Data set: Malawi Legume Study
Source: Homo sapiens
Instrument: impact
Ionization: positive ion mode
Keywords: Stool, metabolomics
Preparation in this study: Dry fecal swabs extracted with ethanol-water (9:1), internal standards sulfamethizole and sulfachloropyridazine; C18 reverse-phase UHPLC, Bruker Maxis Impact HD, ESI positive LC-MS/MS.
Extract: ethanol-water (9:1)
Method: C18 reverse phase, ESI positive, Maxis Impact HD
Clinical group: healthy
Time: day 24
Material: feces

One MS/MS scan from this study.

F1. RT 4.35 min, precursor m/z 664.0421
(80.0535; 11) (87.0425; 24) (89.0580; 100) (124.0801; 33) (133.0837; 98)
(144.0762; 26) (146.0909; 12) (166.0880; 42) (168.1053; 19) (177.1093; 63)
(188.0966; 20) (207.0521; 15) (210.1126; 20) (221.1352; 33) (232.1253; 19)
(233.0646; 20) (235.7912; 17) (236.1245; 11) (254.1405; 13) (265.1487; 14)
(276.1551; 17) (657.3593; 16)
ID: Fragments with one fitting formula: 146.0909 C5H12N3O2+, 89.0580 C4H9O2+, 87.0425 C4H7O2+. Often a marker: 89.0580 (polyethylene glycol unit); isomers are possible.
